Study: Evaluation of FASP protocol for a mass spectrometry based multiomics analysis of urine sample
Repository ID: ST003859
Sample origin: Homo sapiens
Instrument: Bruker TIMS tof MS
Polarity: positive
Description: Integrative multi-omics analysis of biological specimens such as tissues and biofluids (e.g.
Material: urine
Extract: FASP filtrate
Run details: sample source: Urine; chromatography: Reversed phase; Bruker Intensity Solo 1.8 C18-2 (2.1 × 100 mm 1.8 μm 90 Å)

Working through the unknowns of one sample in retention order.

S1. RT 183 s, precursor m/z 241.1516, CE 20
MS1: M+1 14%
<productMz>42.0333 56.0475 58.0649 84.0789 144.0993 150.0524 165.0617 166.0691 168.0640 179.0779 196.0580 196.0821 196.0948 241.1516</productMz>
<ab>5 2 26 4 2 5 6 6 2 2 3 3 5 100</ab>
<assignment>"C2H4N+" "C3H6N+" "C3H8N+" "C5H10N+" "C7H14NO2+" "" "" "" "C8H10NO3+" "" "" "" "C10H14NO3+" "precursor"</assignment>
Annotation: Ion formula probably C12H21N2O3+. This scan alone may not settle the call.

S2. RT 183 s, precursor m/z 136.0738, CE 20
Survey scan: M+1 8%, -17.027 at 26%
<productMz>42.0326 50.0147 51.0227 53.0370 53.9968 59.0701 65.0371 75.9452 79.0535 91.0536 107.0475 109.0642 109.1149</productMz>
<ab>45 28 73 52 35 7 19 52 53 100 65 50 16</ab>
<assignment>"C2H4N+" "" "C4H3+" "C4H5+" "C2NO+" "" "C5H5+" "" "C6H7+" "C7H7+" "C7H7O+" "C7H9O+" ""</assignment>
Annotation: Ion formula probably C8H10NO+.

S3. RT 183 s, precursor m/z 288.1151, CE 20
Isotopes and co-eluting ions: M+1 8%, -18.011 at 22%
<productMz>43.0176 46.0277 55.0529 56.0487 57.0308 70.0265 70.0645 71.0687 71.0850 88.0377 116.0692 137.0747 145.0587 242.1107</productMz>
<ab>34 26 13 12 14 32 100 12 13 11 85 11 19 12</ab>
<assignment>"C2H3O+" "CH4NO+" "C4H7+" "C3H6N+" "" "C3H4NO+" "C4H8N+" "" "C5H11+" "C3H6NO2+" "C5H10NO2+" "" "C5H9N2O3+" "C10H16N3O4+"</assignment>
Annotation: Ion C11H18N3O6+, likely [M+H]+ of C11H17N3O6; structure open. This scan alone may not settle the call.
Structure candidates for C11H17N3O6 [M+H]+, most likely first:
- 0.20 Asp-Gly-Pro, NC(CC(=O)O)C(=O)NCC(=O)N1CCCC1C(=O)O
- 0.12 NC(CC(=O)NCC(=O)N1CCCC1C(=O)O)C(=O)O (in silico)
- 0.68 not listed

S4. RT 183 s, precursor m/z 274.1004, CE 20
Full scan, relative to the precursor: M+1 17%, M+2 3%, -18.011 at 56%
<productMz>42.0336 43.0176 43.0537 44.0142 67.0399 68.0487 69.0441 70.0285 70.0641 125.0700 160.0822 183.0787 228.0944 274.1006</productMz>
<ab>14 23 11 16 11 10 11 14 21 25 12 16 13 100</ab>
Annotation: Neutral losses: CH2O2 to 228.0944. Small ions: 70.0641 C4H8N+, 70.0285 C3H4NO+, 69.0441 C3H5N2+, 43.0537 C3H7+, 43.0176 C2H3O+, 42.0336 C2H4N+. Formula candidates: C10H16N3O6+ 0.47.

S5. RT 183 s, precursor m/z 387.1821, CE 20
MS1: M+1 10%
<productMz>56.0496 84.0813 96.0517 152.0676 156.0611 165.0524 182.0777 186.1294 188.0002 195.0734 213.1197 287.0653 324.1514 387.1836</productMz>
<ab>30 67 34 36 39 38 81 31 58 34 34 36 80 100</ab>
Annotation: Small ions: 84.0813 C5H10N+, 56.0496 C3H6N+.

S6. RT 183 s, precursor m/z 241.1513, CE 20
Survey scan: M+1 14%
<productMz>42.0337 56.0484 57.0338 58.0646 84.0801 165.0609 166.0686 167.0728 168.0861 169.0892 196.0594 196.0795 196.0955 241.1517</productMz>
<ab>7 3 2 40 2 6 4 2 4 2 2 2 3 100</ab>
<assignment>"C2H4N+" "C3H6N+" "C3H5O+" "C3H8N+" "C5H10N+" "" "" "" "" "" "" "" "C10H14NO3+" "precursor"</assignment>
Annotation: Ion formula probably C12H21N2O3+. This scan alone may not settle the call.

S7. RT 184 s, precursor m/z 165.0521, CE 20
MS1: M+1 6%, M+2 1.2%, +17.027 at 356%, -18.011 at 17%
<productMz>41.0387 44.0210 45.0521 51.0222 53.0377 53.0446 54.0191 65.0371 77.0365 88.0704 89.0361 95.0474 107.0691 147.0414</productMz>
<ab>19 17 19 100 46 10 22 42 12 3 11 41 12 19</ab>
<assignment>"C3H5+" "" "" "C4H3+" "C4H5+" "" "" "C5H5+" "C6H5+" "" "" "C6H7O+" "" "C9H7O2+"</assignment>
Annotation: Ion formula C9H9O3+; adduct and structure open. This scan alone may not settle the call.

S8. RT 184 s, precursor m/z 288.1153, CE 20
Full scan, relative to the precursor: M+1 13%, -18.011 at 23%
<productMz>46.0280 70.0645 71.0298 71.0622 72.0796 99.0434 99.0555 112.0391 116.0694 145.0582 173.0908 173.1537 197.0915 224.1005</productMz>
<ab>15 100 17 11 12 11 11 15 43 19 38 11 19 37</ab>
<assignment>"CH4NO+" "C4H8N+" "" "" "C4H10N+" "C5H7O2+" "C4H7N2O+" "C5H6NO2+" "C5H10NO2+" "C5H9N2O3+" "C7H13N2O3+" "" "C9H13N2O3+" "C10H14N3O3+"</assignment>
Annotation: Ion C11H18N3O6+, likely [M+H]+ of C11H17N3O6; structure open. This scan alone may not settle the call.
Structure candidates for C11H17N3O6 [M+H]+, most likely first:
- 0.20 Asp-Gly-Pro, NC(CC(=O)O)C(=O)NCC(=O)N1CCCC1C(=O)O
- 0.12 NC(CC(=O)NCC(=O)N1CCCC1C(=O)O)C(=O)O (in silico)
- 0.68 not listed

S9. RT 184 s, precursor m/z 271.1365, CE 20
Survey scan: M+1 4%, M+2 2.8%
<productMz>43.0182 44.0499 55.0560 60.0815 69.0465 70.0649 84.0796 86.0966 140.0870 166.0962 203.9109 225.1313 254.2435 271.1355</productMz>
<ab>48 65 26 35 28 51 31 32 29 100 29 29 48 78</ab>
<assignment>"C2H3O+" "C2H6N+" "" "C3H10N+" "" "C4H8N+" "C5H10N+" "C5H12N+" "" "C8H12N3O+" "" "C10H17N4O2+" "" "precursor"</assignment>
Annotation: Ion formula probably C11H19N4O4+. This scan alone may not settle the call.

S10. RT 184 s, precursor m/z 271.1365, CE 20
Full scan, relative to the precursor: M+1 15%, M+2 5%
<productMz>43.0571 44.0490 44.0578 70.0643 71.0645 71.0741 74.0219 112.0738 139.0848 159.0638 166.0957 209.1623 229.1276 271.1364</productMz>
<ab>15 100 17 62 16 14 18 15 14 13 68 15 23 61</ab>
<assignment>"" "C2H6N+" "" "C4H8N+" "" "" "" "" "C7H11N2O+" "" "C8H12N3O+" "" "C9H17N4O3+" "precursor"</assignment>
Annotation: Ion formula probably C11H19N4O4+. This scan alone may not settle the call.

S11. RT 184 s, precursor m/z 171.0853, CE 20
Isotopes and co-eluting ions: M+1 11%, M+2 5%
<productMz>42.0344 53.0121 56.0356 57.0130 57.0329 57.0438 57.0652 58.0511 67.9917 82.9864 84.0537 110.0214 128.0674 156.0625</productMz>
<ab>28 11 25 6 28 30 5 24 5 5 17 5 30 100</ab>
<assignment>"C2H4N+" "C2HN2+" "" "" "C3H5O+" "C2H5N2+" "" "" "" "" "C3H6N3+" "" "" ""</assignment>
Annotation: Ion formula C6H11N4O2+; adduct and structure open. Class: Diazines. This scan alone may not settle the call.

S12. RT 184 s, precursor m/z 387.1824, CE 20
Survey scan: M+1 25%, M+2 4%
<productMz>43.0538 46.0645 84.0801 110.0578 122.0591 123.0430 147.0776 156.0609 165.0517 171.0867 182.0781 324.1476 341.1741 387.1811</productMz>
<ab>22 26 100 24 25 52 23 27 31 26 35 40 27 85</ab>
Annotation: Small ions: 84.0801 C5H10N+, 46.0645 C2H8N+, 43.0538 C3H7+. Formula candidates: C20H27N4O2S+ 0.43.

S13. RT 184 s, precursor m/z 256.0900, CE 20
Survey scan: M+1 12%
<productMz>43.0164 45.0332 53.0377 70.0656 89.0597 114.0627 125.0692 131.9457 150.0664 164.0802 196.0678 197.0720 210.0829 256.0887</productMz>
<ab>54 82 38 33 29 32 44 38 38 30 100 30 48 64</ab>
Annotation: Neutral losses: CH2O2 to 210.0829, C2H4O2 to 196.0678. Small ions: 89.0597 C4H9O2+, 70.0656 C4H8N+, 45.0332 C2H5O+, 43.0164 C2H3O+.

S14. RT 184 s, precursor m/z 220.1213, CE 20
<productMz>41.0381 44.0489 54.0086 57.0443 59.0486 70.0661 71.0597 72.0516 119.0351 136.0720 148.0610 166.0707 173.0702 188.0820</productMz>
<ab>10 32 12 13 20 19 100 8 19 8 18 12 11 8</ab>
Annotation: Small ions: 71.0597 C3H7N2+, 70.0661 C4H8N+, 59.0486 C3H7O+, 57.0443 C2H5N2+, 44.0489 C2H6N+, 41.0381 C3H5+.

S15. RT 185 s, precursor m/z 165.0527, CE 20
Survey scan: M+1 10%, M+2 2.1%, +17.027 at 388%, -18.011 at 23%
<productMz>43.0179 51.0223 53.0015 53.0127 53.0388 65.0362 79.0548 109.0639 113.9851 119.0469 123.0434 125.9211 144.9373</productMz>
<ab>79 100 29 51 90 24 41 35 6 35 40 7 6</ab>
<assignment>"C2H3O+" "C4H3+" "C3HO+" "" "C4H5+" "" "C6H7+" "C7H9O+" "" "C8H7O+" "C7H7O2+" "" ""</assignment>
Annotation: Ion formula C9H9O3+; adduct and structure open. This scan alone may not settle the call.

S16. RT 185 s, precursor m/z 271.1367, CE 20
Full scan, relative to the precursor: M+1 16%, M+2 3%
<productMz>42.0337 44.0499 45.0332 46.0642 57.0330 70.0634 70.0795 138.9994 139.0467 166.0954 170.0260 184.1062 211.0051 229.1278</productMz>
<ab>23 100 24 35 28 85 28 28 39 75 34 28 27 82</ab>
<assignment>"C2H4N+" "C2H6N+" "C2H5O+" "C2H8N+" "C3H5O+" "C4H8N+" "" "" "" "C8H12N3O+" "" "C8H14N3O2+" "" "C9H17N4O3+"</assignment>
Annotation: Ion formula probably C11H19N4O4+. This scan alone may not settle the call.

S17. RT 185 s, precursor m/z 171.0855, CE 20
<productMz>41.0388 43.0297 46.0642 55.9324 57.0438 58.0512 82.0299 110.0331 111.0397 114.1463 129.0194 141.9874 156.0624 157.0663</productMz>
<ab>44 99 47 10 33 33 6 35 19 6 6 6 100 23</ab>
<assignment>"C3H5+" "" "C2H8N+" "" "C2H5N2+" "" "C4H4NO+" "C4H4N3O+" "" "" "" "" "" ""</assignment>
Annotation: Ion formula C6H11N4O2+; adduct and structure open. Class: Diazines. This scan alone may not settle the call.

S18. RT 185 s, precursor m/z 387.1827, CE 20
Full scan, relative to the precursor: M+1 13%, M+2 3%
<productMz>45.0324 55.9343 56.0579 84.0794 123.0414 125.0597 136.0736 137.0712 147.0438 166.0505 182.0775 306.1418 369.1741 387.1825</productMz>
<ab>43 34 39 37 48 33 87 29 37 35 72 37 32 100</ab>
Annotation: Neutral losses: H2O to 369.1741. Small ions: 84.0794 C5H10N+, 45.0324 C2H5O+.

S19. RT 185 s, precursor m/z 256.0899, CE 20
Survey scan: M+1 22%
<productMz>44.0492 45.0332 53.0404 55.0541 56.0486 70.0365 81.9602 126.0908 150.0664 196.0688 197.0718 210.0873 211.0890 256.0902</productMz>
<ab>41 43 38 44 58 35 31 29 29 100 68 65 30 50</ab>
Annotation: Neutral losses: C2H4O2 to 196.0688. Small ions: 56.0486 C3H6N+, 55.0541 C4H7+, 45.0332 C2H5O+, 44.0492 C2H6N+.

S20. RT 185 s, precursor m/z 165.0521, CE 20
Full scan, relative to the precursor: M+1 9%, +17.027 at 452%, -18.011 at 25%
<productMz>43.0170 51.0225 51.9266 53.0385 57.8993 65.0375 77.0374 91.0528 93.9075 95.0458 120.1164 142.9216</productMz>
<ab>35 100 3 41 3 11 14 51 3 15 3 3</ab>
<assignment>"C2H3O+" "C4H3+" "" "C4H5+" "" "C5H5+" "C6H5+" "C7H7+" "" "" "" ""</assignment>
Annotation: Ion formula C9H9O3+; adduct and structure open. This scan alone may not settle the call.

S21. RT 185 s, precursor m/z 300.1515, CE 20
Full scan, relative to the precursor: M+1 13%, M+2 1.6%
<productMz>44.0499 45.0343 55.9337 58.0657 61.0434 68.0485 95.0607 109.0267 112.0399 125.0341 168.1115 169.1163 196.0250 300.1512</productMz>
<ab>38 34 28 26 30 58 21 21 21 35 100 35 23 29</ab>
<assignment>"C2H6N+" "C2H5O+" "" "C3H8N+" "" "C4H6N+" "C5H7N2+" "" "C5H6NO2+" "C5H5N2O2+" "C8H14N3O+" "" "" "precursor"</assignment>
Annotation: Ion C13H22N3O5+, likely [M+H]+ of C13H21N3O5; structure open. This scan alone may not settle the call.
Structure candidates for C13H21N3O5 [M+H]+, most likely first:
- 0.30 CCC(=O)NCCc1cn(C2OC(CO)C(O)C2O)cn1
- 0.70 not listed

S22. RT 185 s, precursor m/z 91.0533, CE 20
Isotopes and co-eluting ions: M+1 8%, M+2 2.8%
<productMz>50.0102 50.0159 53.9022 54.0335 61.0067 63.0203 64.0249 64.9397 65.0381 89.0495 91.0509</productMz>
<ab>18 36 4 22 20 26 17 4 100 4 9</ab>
<assignment>"" "" "" "" "" "" "" "" "C5H5+" "" ""</assignment>
Annotation: Ion formula C7H7+; adduct and structure open. This scan alone may not settle the call.

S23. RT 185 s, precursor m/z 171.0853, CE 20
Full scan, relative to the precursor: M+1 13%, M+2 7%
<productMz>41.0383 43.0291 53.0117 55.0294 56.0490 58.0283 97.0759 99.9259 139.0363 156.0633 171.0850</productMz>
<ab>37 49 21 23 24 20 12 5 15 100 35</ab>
<assignment>"C3H5+" "" "C2HN2+" "C2H3N2+" "C3H6N+" "C2H4NO+" "C5H9N2+" "" "" "" "precursor"</assignment>
Annotation: Ion formula C6H11N4O2+; adduct and structure open. Class: Diazines. This scan alone may not settle the call.

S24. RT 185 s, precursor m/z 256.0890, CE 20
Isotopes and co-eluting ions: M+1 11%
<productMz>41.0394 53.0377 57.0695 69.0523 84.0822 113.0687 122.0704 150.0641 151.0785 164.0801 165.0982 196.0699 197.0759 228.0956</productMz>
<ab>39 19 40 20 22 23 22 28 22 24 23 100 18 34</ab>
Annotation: Neutral losses: CO to 228.0956, C2H4O2 to 196.0699. Small ions: 84.0822 C5H10N+, 41.0394 C3H5+. Formula candidates: C10H14N3O5+ 0.25.

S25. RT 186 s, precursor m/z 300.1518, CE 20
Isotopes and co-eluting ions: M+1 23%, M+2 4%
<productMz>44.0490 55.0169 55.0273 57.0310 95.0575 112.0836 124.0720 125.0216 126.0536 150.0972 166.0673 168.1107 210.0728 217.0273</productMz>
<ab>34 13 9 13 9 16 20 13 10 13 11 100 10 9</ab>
<assignment>"C2H6N+" "C3H3O+" "C2H3N2+" "" "" "" "" "C6H5O3+" "C6H8NO2+" "" "" "C8H14N3O+" "C10H12NO4+" ""</assignment>
Annotation: Ion C13H22N3O5+, likely [M+H]+ of C13H21N3O5; structure open.
Structure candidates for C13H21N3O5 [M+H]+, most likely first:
- 0.41 CCC(=O)NCCc1cn(C2OC(CO)C(O)C2O)cn1
- 0.59 not listed

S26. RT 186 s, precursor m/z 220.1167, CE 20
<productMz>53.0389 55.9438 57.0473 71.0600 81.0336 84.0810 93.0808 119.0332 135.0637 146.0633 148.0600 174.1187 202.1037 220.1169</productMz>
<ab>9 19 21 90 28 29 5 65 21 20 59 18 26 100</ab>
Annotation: Small ions: 84.0810 C5H10N+, 71.0600 C3H7N2+, 53.0389 C4H5+. Formula candidates: C10H14N5O+ 0.09.

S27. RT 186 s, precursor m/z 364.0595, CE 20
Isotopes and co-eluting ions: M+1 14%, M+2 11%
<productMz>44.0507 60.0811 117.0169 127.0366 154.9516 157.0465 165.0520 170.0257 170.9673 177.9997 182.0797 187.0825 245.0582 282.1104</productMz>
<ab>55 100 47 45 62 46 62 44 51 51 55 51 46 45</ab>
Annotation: Small ions: 60.0811 C3H10N+, 44.0507 C2H6N+.

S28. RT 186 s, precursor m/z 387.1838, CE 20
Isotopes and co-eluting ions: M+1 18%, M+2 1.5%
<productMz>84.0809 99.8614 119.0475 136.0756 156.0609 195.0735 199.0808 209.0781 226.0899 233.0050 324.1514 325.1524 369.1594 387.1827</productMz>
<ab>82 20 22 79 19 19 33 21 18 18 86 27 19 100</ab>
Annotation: Small ions: 84.0809 C5H10N+. Formula candidates: C16H27N4O7+ 0.18.

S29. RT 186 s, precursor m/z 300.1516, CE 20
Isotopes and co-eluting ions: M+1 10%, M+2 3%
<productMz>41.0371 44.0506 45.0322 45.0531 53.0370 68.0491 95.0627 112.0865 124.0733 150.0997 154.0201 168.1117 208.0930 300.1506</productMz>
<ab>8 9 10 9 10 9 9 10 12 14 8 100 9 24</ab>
<assignment>"C3H5+" "C2H6N+" "C2H5O+" "" "C4H5+" "C4H6N+" "" "C5H10N3+" "C7H10NO+" "" "" "C8H14N3O+" "C6H14N3O5+" "precursor"</assignment>
Annotation: Ion C13H22N3O5+, likely [M+H]+ of C13H21N3O5; structure open.
Structure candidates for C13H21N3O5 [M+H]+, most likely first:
- 0.41 CCC(=O)NCCc1cn(C2OC(CO)C(O)C2O)cn1
- 0.59 not listed
